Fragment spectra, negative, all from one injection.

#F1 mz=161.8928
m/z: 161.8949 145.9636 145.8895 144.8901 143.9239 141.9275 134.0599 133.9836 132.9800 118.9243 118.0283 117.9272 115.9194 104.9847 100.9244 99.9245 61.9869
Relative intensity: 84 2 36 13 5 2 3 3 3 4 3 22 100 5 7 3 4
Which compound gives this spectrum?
Likely inorganic or metal-containing ion. The spectrum may be mixed. Observed at 39 s. CE 40.

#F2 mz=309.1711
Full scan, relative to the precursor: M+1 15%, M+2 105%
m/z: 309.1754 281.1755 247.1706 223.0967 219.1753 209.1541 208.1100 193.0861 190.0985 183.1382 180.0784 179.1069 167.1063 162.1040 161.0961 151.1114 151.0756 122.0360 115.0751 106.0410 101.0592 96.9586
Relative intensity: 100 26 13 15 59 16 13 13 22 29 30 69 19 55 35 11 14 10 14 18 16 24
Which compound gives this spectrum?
Mass differences fit CO to 281.1755. No formula scored well. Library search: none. Observed at 45 s. CE 40.

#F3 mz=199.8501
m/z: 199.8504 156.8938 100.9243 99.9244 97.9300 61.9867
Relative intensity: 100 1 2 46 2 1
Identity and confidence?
Likely inorganic or metal-containing ion. Observed at 37 s. CE 40.

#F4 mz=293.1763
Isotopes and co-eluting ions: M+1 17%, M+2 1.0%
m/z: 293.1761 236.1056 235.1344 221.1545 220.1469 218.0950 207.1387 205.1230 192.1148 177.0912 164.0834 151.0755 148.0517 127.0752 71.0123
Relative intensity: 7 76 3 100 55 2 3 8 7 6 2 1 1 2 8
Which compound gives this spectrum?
[M-H]- of C17H26O4; a weak lead is CC(C)(C)C1=CC(O)(CCC(=O)O)C=C(C(C)(C)C)C1=O or something close to it. Likely class: Prenol lipids. Observed at 44 s. CE 40.
Candidates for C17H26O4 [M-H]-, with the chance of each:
  CC(C)(C)C1=CC(O)(CCC(=O)O)C=C(C(C)(C)C)C1=O (0.34)
  2-(3,5-ditert-butyl-4-hydroxyphenoxy)propanoic acid, CC(Oc1cc(C(C)(C)C)c(O)c(C(C)(C)C)c1)C(=O)O (0.10)
  none of these (0.56)
Annotated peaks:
  293.1761: C17H25O4- (precursor)
  236.1056: C13H16O4-•
  221.1545: C14H21O2- loss of C3H4O2
  220.1469: C14H20O2-•
  205.1230: C13H17O2- loss of C4H8O2
  177.0912: C11H13O2-

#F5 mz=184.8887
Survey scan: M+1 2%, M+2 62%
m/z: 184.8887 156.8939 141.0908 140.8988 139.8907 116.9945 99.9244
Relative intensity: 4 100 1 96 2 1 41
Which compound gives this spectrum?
Likely inorganic or metal-containing ion. Observed at 38 s. CE 40.

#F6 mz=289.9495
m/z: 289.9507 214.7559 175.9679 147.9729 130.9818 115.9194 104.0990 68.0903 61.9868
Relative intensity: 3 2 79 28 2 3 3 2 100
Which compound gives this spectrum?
Likely inorganic or metal-containing ion. Observed at 40 s. CE 40.

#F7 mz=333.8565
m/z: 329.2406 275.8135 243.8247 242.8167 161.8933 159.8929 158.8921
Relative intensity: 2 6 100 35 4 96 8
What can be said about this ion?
Likely inorganic or metal-containing ion. Observed at 41 s. CE 40.

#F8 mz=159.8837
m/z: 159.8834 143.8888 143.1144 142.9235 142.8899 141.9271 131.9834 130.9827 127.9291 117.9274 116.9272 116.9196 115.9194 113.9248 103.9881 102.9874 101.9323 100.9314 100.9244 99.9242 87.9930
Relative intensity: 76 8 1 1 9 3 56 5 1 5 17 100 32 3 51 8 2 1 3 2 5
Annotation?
Likely inorganic or metal-containing ion. The spectrum may be mixed. Observed at 43 s. CE 40.

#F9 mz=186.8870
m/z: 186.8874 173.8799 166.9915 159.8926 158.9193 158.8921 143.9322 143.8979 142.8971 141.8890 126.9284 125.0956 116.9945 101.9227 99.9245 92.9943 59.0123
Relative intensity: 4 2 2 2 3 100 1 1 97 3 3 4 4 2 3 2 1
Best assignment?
Likely inorganic or metal-containing ion. Observed at 39 s. CE 40.

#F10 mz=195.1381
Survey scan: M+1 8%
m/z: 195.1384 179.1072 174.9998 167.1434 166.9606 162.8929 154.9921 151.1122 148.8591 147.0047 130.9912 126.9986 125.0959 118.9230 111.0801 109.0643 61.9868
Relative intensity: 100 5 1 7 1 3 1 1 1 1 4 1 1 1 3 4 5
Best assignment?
Ion formula probably C12H19O2-. Observed at 46 s. CE 40.

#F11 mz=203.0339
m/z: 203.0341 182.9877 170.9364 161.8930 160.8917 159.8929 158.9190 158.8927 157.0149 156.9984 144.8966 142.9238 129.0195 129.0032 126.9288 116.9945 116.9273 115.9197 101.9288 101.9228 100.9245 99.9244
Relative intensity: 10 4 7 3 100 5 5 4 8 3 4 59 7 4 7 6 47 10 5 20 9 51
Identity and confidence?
Likely inorganic or metal-containing ion. The spectrum may be mixed. Observed at 36 s. CE 40.

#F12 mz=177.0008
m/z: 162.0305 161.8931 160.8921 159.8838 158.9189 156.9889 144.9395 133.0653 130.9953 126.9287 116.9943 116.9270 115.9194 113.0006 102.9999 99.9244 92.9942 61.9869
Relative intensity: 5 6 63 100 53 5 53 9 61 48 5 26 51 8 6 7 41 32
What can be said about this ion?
Likely inorganic or metal-containing ion. The spectrum may be mixed. Observed at 39 s. CE 40.

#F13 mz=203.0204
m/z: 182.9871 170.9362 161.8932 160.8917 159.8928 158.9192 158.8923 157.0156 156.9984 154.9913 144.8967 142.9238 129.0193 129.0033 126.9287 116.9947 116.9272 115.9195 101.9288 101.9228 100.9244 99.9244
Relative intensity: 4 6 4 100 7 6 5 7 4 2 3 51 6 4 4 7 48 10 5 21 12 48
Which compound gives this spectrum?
Likely inorganic or metal-containing ion. The spectrum may be mixed. Observed at 37 s. CE 40.

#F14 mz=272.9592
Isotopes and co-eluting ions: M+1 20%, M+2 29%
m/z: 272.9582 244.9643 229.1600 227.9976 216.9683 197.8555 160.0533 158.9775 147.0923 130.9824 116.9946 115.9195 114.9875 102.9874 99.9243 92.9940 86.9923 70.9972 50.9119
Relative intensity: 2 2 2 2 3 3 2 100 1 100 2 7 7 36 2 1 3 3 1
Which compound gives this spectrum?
Likely inorganic or metal-containing ion. Observed at 39 s. CE 40.

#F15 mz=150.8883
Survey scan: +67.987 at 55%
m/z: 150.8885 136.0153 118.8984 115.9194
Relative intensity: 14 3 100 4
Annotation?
Likely inorganic or metal-containing ion. A better scan would help confirm this. Observed at 40 s. CE 40.

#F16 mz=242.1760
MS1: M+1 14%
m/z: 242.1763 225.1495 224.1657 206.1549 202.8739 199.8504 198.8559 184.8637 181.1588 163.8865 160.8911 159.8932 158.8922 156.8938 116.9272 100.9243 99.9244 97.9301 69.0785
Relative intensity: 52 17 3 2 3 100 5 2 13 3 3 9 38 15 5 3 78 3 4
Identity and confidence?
Likely inorganic or metal-containing ion. Observed at 40 s. CE 40.

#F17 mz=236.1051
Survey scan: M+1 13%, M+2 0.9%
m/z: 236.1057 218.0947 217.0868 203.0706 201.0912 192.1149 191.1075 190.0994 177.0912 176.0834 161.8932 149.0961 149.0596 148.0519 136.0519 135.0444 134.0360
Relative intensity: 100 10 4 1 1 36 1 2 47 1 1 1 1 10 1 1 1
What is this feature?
Mass differences fit H2O to 218.0947, CO2 to 192.1149. No formula scored well. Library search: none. Observed at 45 s. CE 40.

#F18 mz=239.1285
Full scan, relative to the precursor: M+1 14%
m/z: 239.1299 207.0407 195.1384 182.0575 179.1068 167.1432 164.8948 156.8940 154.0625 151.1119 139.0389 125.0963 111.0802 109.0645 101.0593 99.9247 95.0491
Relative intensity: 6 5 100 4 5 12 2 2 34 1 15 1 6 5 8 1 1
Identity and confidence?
Ion C13H19O4-, likely [M-H]- of C13H20O4; structure open. A better scan would help confirm this. Observed at 46 s. CE 40.
Candidates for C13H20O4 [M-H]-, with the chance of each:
  CC(C)CC(=O)C1=C(O)C(CC(C)C)OC1=O (0.07)
  2-heptyl-4-methylidene-5-oxooxolane-3-carboxylic acid, C=C1C(=O)OC(CCCCCCC)C1C(=O)O (0.03)
  none of these (0.90)
Annotated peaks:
  239.1299: C13H19O4- (precursor)
  195.1384: C12H19O2- loss of CO2
  179.1068: C11H15O2- loss of C2H4O2
  167.1432: C11H19O- loss of C2O3
  154.0625: C8H10O3-•

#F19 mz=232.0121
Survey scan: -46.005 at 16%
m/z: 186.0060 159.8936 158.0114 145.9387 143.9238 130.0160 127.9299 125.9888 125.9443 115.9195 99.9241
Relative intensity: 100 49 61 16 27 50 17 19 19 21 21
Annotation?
Likely inorganic or metal-containing ion. A better scan would help confirm this. Observed at 36 s. CE 40.

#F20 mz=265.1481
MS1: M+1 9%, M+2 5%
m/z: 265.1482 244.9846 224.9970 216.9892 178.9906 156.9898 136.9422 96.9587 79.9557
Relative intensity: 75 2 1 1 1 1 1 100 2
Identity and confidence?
Ion C12H25O4S-, likely [M-H]- of C12H26O4S; structure open. Observed at 45 s. CE 40.

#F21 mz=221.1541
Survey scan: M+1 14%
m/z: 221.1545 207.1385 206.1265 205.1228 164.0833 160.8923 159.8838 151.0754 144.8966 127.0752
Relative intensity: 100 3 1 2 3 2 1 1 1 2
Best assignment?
Ion formula probably C14H21O2-. Possibly formed in the source. Observed at 45 s. CE 40.
Annotated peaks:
  221.1545: C14H21O2- (precursor)
  207.1385: C13H19O2- loss of CH2
  205.1228: C13H17O2- loss of CH4
  164.0833: C10H12O2-•
  151.0754: C9H11O2- loss of C5H10

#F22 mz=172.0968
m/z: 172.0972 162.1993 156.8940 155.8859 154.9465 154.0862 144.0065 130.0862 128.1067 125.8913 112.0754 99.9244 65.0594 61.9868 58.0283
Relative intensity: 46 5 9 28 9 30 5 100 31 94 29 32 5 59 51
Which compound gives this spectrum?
Ion formula probably C8H14NO3-. Much of the strong signal is not assigned to this ion. Observed at 46 s. CE 40.

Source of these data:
Organism: Mus musculus
Instrument: Thermo Q Exactive Plus Orbitrap
Study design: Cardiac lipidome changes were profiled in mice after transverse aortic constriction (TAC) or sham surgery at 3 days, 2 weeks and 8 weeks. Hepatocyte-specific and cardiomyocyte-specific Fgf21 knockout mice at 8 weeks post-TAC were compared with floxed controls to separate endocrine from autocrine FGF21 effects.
Run details: time: 8 weeks post-surgery; treatment: transverse aortic constriction; method: negative ion mode, reversed phase C18; material: heart; genotype: hepatocyte-specific Fgf21 knockout (Alb-Cre)
Project: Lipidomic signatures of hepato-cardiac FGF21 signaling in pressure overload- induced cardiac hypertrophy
